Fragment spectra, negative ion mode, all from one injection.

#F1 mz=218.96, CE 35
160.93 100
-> Ion formula probably C8H5Cl2O3-. Retention time: 24.1 min.

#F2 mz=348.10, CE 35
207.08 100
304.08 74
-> Tentatively Ampicillin, CC1(C)SC2C(NC(=O)C(N)c3ccccc3)C(=O)N2C1C(=O)O or a related isomer (C16H19N3O4S, [M-H]-). A better scan would help confirm this. Retention time: 24.1 min.
Chance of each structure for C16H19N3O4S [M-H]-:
0.26 Ampicillin, CC1(C)SC2C(NC(=O)C(N)c3ccccc3)C(=O)N2C1C(=O)O
0.07 Penicillin T, CC1(C)SC2C(NC(=O)Cc3ccc(N)cc3)C(=O)N2C1C(=O)O
0.67 something else

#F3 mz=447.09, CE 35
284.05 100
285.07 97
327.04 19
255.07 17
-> Ion formula probably C21H19O11-. A better scan would help confirm this. Retention time: 23.7 min.

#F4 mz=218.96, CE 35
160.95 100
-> Ion formula probably C8H5Cl2O3-. Retention time: 23.9 min.

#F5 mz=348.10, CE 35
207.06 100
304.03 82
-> Tentatively Ampicillin, CC1(C)SC2C(NC(=O)C(N)c3ccccc3)C(=O)N2C1C(=O)O or a related isomer (C16H19N3O4S, [M-H]-). A better scan would help confirm this. Retention time: 24.1 min.
Chance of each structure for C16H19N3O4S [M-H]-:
0.26 Ampicillin, CC1(C)SC2C(NC(=O)C(N)c3ccccc3)C(=O)N2C1C(=O)O
0.07 Penicillin T, CC1(C)SC2C(NC(=O)Cc3ccc(N)cc3)C(=O)N2C1C(=O)O
0.67 something else

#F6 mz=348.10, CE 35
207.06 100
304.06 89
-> Tentatively Ampicillin, CC1(C)SC2C(NC(=O)C(N)c3ccccc3)C(=O)N2C1C(=O)O or a related isomer (C16H19N3O4S, [M-H]-). A better scan would help confirm this. Retention time: 24.0 min.
Chance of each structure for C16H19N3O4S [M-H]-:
0.26 Ampicillin, CC1(C)SC2C(NC(=O)C(N)c3ccccc3)C(=O)N2C1C(=O)O
0.07 Penicillin T, CC1(C)SC2C(NC(=O)Cc3ccc(N)cc3)C(=O)N2C1C(=O)O
0.67 something else

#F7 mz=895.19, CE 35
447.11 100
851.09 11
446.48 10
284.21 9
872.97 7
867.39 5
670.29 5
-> Tentatively Kaempferol-3-O-glucoside, O=c1c(OC2OC(CO)C(O)C(O)C2O)c(-c2ccc(O)cc2)oc2cc(O)cc(O)c12 or a related isomer (C21H20O11, [2M-H]-). Likely class: Flavonoids. Another ion of the same compound would help confirm this. Retention time: 23.8 min.

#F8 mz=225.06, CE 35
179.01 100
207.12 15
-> Ion formula probably C7H13O8-. A better scan would help confirm this. Retention time: 23.9 min.

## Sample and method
Listed for the study as a whole: Jatropha curcas, blank sample
Instrument: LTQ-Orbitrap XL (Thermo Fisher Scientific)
Run details: tissue: fruit; isolate: KDRI2022_SE15_JC0001; dev stage: stage 1 (female flower-buds); organism: Jatropha curcas
Data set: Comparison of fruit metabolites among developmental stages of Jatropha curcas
